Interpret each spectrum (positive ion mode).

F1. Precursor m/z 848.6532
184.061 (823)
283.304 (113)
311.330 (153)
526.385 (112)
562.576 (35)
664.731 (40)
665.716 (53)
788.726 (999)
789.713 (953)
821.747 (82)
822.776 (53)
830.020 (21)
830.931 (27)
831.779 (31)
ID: The ion is C50H91NO7P+. This scan alone may not settle the call. Some main peaks are unassigned, so the spectrum may be mixed. RT 22.8 min.

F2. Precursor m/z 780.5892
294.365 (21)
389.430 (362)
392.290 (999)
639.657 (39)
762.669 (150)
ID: The ion is C45H83NO7P+. This scan alone may not settle the call. RT 22.8 min.

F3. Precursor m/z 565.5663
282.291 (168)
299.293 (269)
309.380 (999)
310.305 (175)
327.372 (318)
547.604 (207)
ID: The ion is C36H73N2O2+. This scan alone may not settle the call. Some main peaks are unassigned, so the spectrum may be mixed. RT 22.8 min.

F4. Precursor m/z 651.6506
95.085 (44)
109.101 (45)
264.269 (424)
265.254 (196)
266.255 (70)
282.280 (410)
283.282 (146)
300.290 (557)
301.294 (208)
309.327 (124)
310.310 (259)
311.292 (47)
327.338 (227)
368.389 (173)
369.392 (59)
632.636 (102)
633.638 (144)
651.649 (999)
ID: Likely inorganic or metal-containing ion. This scan alone may not settle the call. RT 23.9 min.

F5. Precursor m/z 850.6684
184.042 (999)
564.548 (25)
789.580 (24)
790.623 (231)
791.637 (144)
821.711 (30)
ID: Tentative composition C50H93NO7P+. This scan alone may not settle the call. RT 23.0 min.

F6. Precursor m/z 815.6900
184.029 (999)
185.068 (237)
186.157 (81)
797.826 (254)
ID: A weak lead: SM 42:2;O2, C47H93N2O6P, [M+H]+. What was isolated is the M+2 isotope of that ion. RT 23.5 min.

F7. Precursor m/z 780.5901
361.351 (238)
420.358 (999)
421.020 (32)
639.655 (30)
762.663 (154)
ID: Tentative composition C45H83NO7P+. This scan alone may not settle the call. RT 23.1 min.

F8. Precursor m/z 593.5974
310.240 (597)
327.361 (999) C22H47O+
327.992 (27)
575.613 (335)
ID: Tentative composition C38H77N2O2+. This scan alone may not settle the call. RT 23.9 min.
Chance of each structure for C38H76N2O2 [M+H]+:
CCCCCCCCCCCCCCCCCC(=O)NCCNC(=O)CCCCCCCCCCCCCCCCC (0.27)
not listed (0.73)

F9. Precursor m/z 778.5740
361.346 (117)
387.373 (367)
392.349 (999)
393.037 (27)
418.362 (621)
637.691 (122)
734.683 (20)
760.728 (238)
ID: The ion is C45H81NO7P+. This scan alone may not settle the call. RT 21.9 min.

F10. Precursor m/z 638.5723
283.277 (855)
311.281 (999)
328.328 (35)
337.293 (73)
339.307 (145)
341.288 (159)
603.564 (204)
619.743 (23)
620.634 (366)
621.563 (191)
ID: The ion is C39H76NO5+. This scan alone may not settle the call. RT 23.6 min.

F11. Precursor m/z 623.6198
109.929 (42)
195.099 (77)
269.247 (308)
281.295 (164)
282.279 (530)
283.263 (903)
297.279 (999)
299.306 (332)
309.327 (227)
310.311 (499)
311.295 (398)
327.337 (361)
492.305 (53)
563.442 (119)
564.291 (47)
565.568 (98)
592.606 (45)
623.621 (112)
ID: Likely inorganic or metal-containing ion. This scan alone may not settle the call. RT 22.8 min.

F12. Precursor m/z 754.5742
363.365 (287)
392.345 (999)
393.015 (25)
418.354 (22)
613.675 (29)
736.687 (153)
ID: The ion is C43H81NO7P+. Class: Glycerophospholipids. This scan alone may not settle the call. RT 22.4 min.

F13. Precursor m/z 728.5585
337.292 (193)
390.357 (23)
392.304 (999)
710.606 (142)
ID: Probably PE 36:1, C41H80NO8P, as [M+H-H2O]+. This scan alone may not settle the call. RT 22.2 min.

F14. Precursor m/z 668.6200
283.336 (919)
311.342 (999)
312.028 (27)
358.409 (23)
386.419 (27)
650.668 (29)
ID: Tentative composition C41H82NO5+. This scan alone may not settle the call. RT 23.6 min.

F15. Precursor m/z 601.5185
93.070 (46) C7H9+
95.085 (203) C7H11+
97.101 (70) C7H13+
107.086 (48) C8H11+
109.101 (150) C8H13+
121.101 (113) C9H13+
123.117 (92) C9H15+
135.117 (116) C10H15+
137.133 (58) C10H17+
149.133 (79) C11H17+
163.148 (47) C12H19+
245.227 (45) C18H29+
247.243 (42) C18H31+
263.237 (143) C18H31O+
265.253 (72) C18H33O+
527.483 (99) C36H63O2+ (loss of C3H6O2)
545.494 (151) C36H65O3+ (loss of C3H4O)
601.520 (999) C39H69O4+ (precursor)
ID: Tentative composition C39H69O4+. RT 22.5 min.

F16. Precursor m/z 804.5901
184.090 (95)
385.323 (261)
420.384 (999) C27H50NO2+
421.029 (25)
663.693 (21)
760.673 (46)
786.002 (20)
786.747 (152)
ID: The ion is C47H83NO7P+. This scan alone may not settle the call. RT 22.8 min.

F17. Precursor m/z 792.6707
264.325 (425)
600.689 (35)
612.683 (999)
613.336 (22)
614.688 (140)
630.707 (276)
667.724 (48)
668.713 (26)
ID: The ion is C48H90NO7+. This scan alone may not settle the call. RT 23.5 min.

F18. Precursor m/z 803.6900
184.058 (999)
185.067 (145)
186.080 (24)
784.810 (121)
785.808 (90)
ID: Tentative composition C46H94N2O6P+. What was isolated is the M+2 isotope of that ion. RT 23.9 min.

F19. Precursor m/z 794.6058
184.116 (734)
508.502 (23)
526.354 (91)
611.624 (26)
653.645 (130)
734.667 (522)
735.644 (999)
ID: Tentative composition C46H85NO7P+. RT 21.6 min.

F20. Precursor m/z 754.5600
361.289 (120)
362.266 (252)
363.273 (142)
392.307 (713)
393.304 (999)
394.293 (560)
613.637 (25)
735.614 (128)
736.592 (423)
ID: Ranked ion formulas (unconfirmed): C46H76NO7+ (score 0.44, explains 71%). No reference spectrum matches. RT 21.9 min.

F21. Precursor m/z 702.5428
313.334 (26)
339.362 (235) C23H47O+
364.297 (999) C19H43NO3P+
364.934 (27)
390.320 (165)
684.657 (168)
ID: Tentative composition C39H77NO7P+. Class: Glycerophospholipids. This scan alone may not settle the call. RT 21.7 min.

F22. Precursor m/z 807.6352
146.982 (111) C2H5NaO4P+
184.074 (36)
584.578 (32)
602.588 (21)
624.569 (999)
748.562 (312) C42H80NNaO6P+ (loss of C3H9N)
807.643 (28) C45H89N2NaO6P+ (precursor)
ID: A weak lead: SM 40:2;O2, C45H89N2O6P, [M+Na]+. RT 22.4 min.

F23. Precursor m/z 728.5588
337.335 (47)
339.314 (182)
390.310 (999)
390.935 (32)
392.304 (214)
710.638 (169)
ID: Tentative composition C41H79NO7P+. This scan alone may not settle the call. RT 21.9 min.

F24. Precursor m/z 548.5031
93.878 (32)
107.049 (999) C7H7O+
149.060 (618) C9H9O2+
163.112 (141) C11H15O+
167.072 (60)
193.104 (32)
219.176 (61)
281.942 (41)
318.375 (32)
338.350 (36)
341.164 (32)
394.268 (31)
411.888 (37)
528.418 (32)
530.533 (97)
ID: [M+NH4]+ of C35H62O3; probably Irganox 1076, CCCCCCCCCCCCCCCCCCOC(=O)CCc1cc(C(C)(C)C)c(O)c(C(C)(C)C)c1 or a near isomer. Class: Fatty Acyls. This scan alone may not settle the call. RT 23.4 min.
Chance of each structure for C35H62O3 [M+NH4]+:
Irganox 1076, CCCCCCCCCCCCCCCCCCOC(=O)CCc1cc(C(C)(C)C)c(O)c(C(C)(C)C)c1 (0.35)
docosyl 3-(3-tert-butyl-4-hydroxyphenyl)propanoate, CCCCCCCCCCCCCCCCCCCCCCOC(=O)CCc1ccc(O)c(C(C)(C)C)c1 (0.11)
hexacosyl 3-(4-hydroxyphenyl)propanoate, CCCCCCCCCCCCCCCCCCCCCCCCCCOC(=O)CCc1ccc(O)cc1 (0.06)
CCCCCCCCCCCCCCC(CCC)OC(=O)CCc1cc(C(C)(C)C)c(O)c(C(C)(C)C)c1 (0.04)
CCCCCCCCCCCC(CCCCCC)OC(=O)CCc1cc(C(C)(C)C)c(O)c(C(C)(C)C)c1 (0.03)
not listed (0.41)

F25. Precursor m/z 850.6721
184.057 (74)
666.715 (30)
667.689 (41)
790.779 (794)
791.670 (999) C49H92O5P+ (loss of CHNO2)
ID: The ion is C50H93NO7P+. Class: Glycerophospholipids. This scan alone may not settle the call. RT 23.9 min.

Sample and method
Source: Homo sapiens
Mass spectrometer: LTQ Velos ETD
Material: blood plasma
Method: LC-MS/MS lipidomics, positive mode
Study: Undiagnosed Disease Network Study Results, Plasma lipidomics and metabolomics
